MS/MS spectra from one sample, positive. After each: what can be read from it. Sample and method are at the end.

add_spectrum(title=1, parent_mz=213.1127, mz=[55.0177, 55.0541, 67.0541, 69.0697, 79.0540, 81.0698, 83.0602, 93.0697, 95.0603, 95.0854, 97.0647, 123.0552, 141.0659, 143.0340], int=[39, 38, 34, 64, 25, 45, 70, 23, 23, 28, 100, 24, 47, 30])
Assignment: Neutral losses: C5H8O4 to 81.0698, C6H10O4 to 67.0541. Low-mass fragments fit 143.0340 C6H7O4+, 141.0659 C6H9N2O2+, 97.0647 C6H9O+, 95.0854 C7H11+, 95.0603 C5H7N2+, 93.0697 C7H9+, 83.0602 C4H7N2+, 81.0698 C6H9+, 79.0540 C6H7+, 69.0697 C5H9+, 67.0541 C5H7+, 55.0541 C4H7+, 55.0177 C3H3O+. Observed at 1.1 min.

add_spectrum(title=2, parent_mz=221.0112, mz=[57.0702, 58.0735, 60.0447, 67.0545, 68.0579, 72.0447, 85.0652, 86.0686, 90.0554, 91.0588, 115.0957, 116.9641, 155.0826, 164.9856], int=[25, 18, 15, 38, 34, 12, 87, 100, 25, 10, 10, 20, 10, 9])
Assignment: Low-mass fragments fit 85.0652 C5H9O+, 67.0545 C5H7+. Observed at 1.1 min.

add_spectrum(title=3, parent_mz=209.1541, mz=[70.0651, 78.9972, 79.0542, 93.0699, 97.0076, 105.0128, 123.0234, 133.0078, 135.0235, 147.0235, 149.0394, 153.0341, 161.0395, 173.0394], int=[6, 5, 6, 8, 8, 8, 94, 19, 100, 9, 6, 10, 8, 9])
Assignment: Best ion formula, uncertain: C13H21O2+. Some main peaks are unassigned, so the spectrum may be mixed. Observed at 1.0 min.

add_spectrum(title=4, parent_mz=266.0701, mz=[56.0495, 69.0334, 70.0650, 72.0807, 82.0650, 84.0443, 98.0600, 100.0756, 115.0389, 164.0377, 206.0484, 208.0641, 236.0591, 266.0698], int=[18, 10, 16, 13, 8, 16, 31, 10, 9, 48, 100, 14, 48, 17], ion=["C3H6N+", "C4H5O+", "C4H8N+", "C4H10N+", "C5H8N+", "C4H6NO+", "C5H8NO+", "C5H10NO+", "C5H7O3+", "C5H10NO3S+", "C7H12NO4S+ loss of C2H4O2", "C7H14NO4S+ loss of C2H2O2", "C8H14NO5S+ loss of CH2O", "C9H16NO6S+ (precursor)"])
Assignment: Ion C9H16NO6S+, likely [M+H]+ of C9H15NO6S; structure open. Observed at 1.1 min.

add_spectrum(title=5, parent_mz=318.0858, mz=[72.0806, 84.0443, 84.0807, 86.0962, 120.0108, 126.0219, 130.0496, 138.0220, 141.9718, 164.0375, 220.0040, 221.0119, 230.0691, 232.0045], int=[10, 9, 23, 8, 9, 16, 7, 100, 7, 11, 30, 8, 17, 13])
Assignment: Neutral losses: C6H12O6 to 138.0220. Formula candidates: C9H20NO9S+, score 0.53. If C9H20NO9S+: fragments: 230.0691 C6H16NO6S+, 221.0119 C7H9O6S+, 164.0375 C5H10NO3S+. Observed at 1.1 min.

add_spectrum(title=6, parent_mz=330.0855, mz=[70.0652, 84.0806, 108.0117, 112.0506, 120.0117, 126.0223, 136.0622, 138.0221, 152.0378, 152.1959, 164.0374, 198.0878, 221.9001], int=[6, 6, 6, 23, 15, 16, 27, 100, 16, 6, 10, 17, 7], ion=["C4H8N+", "C5H10N+", "C2H6NO2S+", "", "C3H6NO2S+", "C2H8NO3S+", "", "C3H8NO3S+", "C4H10NO3S+", "", "C5H10NO3S+", "", ""])
Assignment: Best ion formula, uncertain: C10H20NO9S+. Another ion of the same compound would help confirm this. Observed at 1.1 min.

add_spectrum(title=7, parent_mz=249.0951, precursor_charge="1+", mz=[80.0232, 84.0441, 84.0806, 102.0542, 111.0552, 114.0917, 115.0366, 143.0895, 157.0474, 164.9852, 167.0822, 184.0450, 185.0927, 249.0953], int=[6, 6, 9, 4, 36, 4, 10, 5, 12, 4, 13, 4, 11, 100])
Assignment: Low-mass fragments fit 114.0917 C6H12NO+, 111.0552 C5H7N2O+, 84.0806 C5H10N+, 84.0441 C4H6NO+. Observed at 1.1 min.

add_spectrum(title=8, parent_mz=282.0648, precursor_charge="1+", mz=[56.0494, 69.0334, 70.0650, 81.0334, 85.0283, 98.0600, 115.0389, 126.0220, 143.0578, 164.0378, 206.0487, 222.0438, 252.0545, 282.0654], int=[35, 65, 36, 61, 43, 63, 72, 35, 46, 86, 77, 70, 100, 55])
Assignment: Neutral losses: CH2O to 252.0545, C2H4O2 to 222.0438. Formula candidates: C9H16NO7S+, score 0.87. The first would be C9H15NO7S as [M+H]+. If C9H16NO7S+: fragment formulas: 252.0545 C8H14NO6S+, 222.0438 C7H12NO5S+, 206.0487 C7H12NO4S+, 164.0378 C5H10NO3S+, 126.0220 C2H8NO3S+, 115.0389 C5H7O3+, 98.0600 C5H8NO+, 85.0283 C4H5O2+, 81.0334 C5H5O+, 70.0650 C4H8N+, 69.0334 C4H5O+, 56.0494 C3H6N+. Observed at 1.1 min.

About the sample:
Organism: Streptomyces coelicolor
Acquired on: Orbitrap ID-X
Study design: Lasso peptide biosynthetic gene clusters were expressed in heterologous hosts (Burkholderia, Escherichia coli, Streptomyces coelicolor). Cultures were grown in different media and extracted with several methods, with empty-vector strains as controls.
Sample metadata: method: Orbitrap ID-X LC-MS/MS; extract: butanol
Title: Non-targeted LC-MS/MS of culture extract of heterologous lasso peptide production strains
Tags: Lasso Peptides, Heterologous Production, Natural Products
